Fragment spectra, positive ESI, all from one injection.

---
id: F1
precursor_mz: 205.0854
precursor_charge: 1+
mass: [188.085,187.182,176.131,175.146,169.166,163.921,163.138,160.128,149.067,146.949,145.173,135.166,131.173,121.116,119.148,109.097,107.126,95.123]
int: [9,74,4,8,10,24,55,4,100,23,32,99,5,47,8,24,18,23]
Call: The ion is C12H13O3+. A better scan would help confirm this. Some main peaks are unassigned, so the spectrum may be mixed. RT = 1732 s

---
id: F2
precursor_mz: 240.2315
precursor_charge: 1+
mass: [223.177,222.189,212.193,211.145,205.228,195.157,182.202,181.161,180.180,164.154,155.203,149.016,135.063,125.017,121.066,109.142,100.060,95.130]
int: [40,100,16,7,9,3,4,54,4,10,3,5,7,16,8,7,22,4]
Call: The ion is C15H30NO+. A better scan would help confirm this. Some main peaks are unassigned, so the spectrum may be mixed. RT = 1734 s

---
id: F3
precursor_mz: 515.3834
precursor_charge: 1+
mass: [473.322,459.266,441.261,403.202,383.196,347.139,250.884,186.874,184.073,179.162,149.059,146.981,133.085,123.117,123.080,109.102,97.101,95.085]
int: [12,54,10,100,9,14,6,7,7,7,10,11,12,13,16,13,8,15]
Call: Low-mass fragments fit 123.117 C9H15+, 109.102 C8H13+, 97.101 C7H13+, 95.085 C7H11+. RT = 1735 s

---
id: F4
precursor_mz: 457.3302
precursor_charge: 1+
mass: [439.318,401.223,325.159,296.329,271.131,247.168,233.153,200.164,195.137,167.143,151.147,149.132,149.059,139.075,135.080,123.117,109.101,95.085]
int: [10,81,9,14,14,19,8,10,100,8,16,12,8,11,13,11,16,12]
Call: Low-mass fragments fit 151.147 C11H19+, 149.132 C11H17+, 135.080 C9H11O+, 123.117 C9H15+, 109.101 C8H13+, 95.085 C7H11+. RT = 1737 s

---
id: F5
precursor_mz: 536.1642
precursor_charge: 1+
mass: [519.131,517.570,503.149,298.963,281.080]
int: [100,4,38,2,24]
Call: Likely siloxane background ion. A better scan would help confirm this. RT = 1739 s

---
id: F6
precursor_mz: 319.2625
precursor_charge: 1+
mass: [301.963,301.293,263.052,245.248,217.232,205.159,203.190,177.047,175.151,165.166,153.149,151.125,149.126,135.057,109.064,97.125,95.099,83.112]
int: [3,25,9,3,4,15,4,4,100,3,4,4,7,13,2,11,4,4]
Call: Tentative composition C21H35O2+. Some main peaks are unassigned, so the spectrum may be mixed. RT = 1741 s

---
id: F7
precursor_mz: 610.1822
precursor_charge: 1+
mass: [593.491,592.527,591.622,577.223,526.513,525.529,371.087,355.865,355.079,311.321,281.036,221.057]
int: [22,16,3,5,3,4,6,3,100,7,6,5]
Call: Likely siloxane background ion. A better scan would help confirm this. RT = 1764 s

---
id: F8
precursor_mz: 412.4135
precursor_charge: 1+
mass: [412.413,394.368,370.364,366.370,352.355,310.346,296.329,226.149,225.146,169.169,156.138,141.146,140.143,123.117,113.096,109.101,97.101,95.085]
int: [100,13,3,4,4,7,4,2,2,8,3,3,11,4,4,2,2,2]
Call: Low-mass fragments fit 169.169 C10H21N2+, 156.138 C9H18NO+, 140.143 C9H18N+, 123.117 C9H15+, 109.101 C8H13+, 97.101 C7H13+, 95.085 C7H11+. RT = 1768 s

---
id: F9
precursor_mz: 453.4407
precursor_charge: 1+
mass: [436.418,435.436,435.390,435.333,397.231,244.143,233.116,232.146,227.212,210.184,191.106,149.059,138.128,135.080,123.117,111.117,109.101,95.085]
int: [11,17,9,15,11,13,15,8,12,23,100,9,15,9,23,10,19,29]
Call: Tentative composition C28H57N2O2+. A better scan would help confirm this. RT = 1769 s

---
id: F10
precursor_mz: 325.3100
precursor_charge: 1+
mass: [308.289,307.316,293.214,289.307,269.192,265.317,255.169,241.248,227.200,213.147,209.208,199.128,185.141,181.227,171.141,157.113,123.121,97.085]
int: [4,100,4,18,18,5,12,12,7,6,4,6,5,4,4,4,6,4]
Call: Tentative composition C21H41O2+. A better scan would help confirm this. Some main peaks are unassigned, so the spectrum may be mixed. RT = 1773 s

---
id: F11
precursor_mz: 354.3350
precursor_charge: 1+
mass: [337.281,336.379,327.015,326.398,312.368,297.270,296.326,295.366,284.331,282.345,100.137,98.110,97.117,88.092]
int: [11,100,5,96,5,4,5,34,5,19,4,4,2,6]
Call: The ion is C22H44NO2+. A better scan would help confirm this. Some main peaks are unassigned, so the spectrum may be mixed. RT = 1774 s

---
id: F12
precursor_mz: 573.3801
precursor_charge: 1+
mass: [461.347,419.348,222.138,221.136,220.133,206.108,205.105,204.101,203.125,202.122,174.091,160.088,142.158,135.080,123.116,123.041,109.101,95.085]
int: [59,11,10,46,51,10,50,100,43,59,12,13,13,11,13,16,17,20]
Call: Low-mass fragments fit 142.158 C9H20N+, 123.116 C9H15+, 109.101 C8H13+, 95.085 C7H11+. RT = 1789 s

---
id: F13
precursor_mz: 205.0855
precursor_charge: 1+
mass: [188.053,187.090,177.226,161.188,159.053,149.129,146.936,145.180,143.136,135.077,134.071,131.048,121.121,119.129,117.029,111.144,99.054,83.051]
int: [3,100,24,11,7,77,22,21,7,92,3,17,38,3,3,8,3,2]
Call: The ion is C12H13O3+. A better scan would help confirm this. Some main peaks are unassigned, so the spectrum may be mixed. RT = 1797 s

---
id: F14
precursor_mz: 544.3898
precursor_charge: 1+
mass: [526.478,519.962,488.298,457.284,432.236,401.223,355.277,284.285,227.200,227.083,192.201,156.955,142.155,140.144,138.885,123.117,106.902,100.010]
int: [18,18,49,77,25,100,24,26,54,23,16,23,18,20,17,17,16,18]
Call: Ranked ion formulas (unconfirmed): C33H55NO3P+ (43% of fragment height). Low-mass fragments fit 140.144 C9H18N+, 123.117 C9H15+. RT = 1808 s

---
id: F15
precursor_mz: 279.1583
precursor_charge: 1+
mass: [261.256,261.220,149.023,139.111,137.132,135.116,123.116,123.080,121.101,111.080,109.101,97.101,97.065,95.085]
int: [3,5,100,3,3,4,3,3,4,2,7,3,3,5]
ion: [null,null,"C8H5O3+",null,null,"C10H15+",null,null,"C9H13+",null,"C8H13+",null,null,"C7H11+"]
Call: C16H23O4+; most likely C16H22O4 as [M+H]+. No structure assigned. Class: Benzene and substituted derivatives. RT = 1809 s.
Ranked candidates for C16H22O4 [M+H]+: Dibutyl phthalate, CCCCOC(=O)c1ccccc1C(=O)OCCCC (0.30) | Diisobutyl phthalate, CC(C)COC(=O)c1ccccc1C(=O)OCC(C)C (0.07) | MEHP, CCCCC(CC)COC(=O)c1ccccc1C(=O)O (0.05) | other (0.58)

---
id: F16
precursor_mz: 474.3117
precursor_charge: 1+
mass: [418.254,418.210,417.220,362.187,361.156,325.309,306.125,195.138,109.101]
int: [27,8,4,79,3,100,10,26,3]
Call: Ranked ion formulas (unconfirmed): C28H45NO3P+ (75% of fragment height). RT = 1810 s

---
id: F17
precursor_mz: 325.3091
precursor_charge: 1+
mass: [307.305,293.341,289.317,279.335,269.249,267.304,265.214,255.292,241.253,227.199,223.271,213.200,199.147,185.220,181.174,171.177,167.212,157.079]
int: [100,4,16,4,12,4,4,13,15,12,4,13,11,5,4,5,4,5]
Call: Tentative composition C21H41O2+. Some main peaks are unassigned, so the spectrum may be mixed. RT = 1834 s

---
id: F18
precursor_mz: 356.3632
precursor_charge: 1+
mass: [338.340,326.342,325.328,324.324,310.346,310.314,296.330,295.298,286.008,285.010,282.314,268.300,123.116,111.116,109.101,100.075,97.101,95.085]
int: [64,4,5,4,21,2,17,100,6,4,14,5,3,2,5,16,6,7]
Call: Low-mass fragments fit 109.101 C8H13+, 97.101 C7H13+, 95.085 C7H11+. RT = 1835 s

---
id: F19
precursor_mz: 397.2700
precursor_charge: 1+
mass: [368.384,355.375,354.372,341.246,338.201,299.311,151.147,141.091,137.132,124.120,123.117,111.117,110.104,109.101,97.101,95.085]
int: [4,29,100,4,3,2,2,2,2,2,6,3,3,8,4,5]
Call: Low-mass fragments fit 123.117 C9H15+, 109.101 C8H13+. RT = 1841 s

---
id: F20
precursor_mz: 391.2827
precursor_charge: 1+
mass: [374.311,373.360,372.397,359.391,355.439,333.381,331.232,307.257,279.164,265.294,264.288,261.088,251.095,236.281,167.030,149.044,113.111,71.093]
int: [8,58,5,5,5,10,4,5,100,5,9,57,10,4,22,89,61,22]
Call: Tentative composition C24H39O4+. Some main peaks are unassigned, so the spectrum may be mixed. RT = 1845 s

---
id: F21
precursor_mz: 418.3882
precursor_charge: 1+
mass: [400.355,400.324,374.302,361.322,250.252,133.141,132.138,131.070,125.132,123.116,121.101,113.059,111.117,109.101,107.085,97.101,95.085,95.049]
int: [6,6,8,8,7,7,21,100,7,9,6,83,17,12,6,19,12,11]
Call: Ranked ion formulas (unconfirmed): C24H52NO4+ (82% of fragment height). Assuming C24H52NO4+: fragments: 131.070 C6H11O3+, 125.132 C9H17+, 123.116 C9H15+, 121.101 C9H13+, 113.059 C6H9O2+, 111.117 C8H15+, 109.101 C8H13+, 107.085 C8H11+, 97.101 C7H13+, 95.085 C7H11+, 95.049 C6H7O+. RT = 1845 s

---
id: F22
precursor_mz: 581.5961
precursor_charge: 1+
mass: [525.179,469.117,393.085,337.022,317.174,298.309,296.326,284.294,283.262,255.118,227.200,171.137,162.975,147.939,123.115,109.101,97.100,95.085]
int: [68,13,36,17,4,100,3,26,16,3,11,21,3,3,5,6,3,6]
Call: Low-mass fragments fit 109.101 C8H13+, 95.085 C7H11+. RT = 1852 s

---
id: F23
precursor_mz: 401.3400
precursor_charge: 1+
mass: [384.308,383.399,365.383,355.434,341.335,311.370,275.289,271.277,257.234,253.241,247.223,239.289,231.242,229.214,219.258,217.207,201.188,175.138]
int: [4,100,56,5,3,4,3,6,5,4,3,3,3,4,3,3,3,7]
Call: The ion is C27H45O2+. A better scan would help confirm this. Some main peaks are unassigned, so the spectrum may be mixed. RT = 1857 s

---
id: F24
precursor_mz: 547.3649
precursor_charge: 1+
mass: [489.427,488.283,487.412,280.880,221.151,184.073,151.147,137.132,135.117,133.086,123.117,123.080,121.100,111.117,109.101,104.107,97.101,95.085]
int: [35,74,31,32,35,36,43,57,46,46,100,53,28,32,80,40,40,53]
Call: Low-mass fragments fit 151.147 C11H19+, 137.132 C10H17+, 135.117 C10H15+, 133.086 C6H13O3+, 123.117 C9H15+, 121.100 C9H13+, 111.117 C8H15+, 109.101 C8H13+, 104.107 C5H14NO+, 97.101 C7H13+, 95.085 C7H11+. RT = 1863 s

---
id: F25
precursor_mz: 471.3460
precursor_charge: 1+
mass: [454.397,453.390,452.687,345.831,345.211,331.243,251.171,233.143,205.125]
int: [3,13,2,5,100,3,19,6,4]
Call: The ion is C30H47O4+. A better scan would help confirm this. Some main peaks are unassigned, so the spectrum may be mixed. RT = 1868 s

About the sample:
Sample origin: Homo sapiens
Acquired on: LTQ Orbitrap Velos
Method: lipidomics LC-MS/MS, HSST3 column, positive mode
Time: 48 h
Material: primary lung fibroblasts
Treatment: mock infection (control)
Study: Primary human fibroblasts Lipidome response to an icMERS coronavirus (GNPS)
